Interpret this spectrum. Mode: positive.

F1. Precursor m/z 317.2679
55.0545=0.079 = C4H7+; 57.0701=0.310 = C4H9+; 60.0446=1.000; 67.0543=0.110 = C5H7+; 69.0699=0.249 = C5H9+; 70.0651=0.086; 71.0855=0.267 = C5H11+; 72.0443=0.075; 81.0698=0.238 = C6H9+; 83.0854=0.275 = C6H11+; 85.1011=0.121 = C6H13+; 88.0755=0.249; 95.0854=0.236 = C7H11+; 97.1011=0.254 = C7H13+; 106.0861=0.566; 109.1010=0.158 = C8H13+; 111.1166=0.115 = C8H15+; 121.1010=0.067; 123.1166=0.107 = C9H15+; 133.1009=0.075; 141.1272=0.086 = C9H17O+; 155.1428=0.104 = C10H19O+; 166.0496=0.249; 167.0532=0.096; 245.2258=0.125 = C18H29+ (loss of H8O4); 263.2366=0.100 = C18H31O+ (loss of 3 H2O); 282.2785=0.196; 300.2891=0.223
What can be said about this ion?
Likely formula C18H36O4 ([M+H]+, ion C18H37O4+). Estimated probability 0.98. Observed at 6.2 min.

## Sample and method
Organism or sample type: Alternaria
Mass spectrometer: Q Exactive
Sample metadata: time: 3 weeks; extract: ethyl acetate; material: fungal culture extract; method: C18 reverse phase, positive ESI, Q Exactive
Data set: Chemical and Genetic Fungal Diversity
Accession: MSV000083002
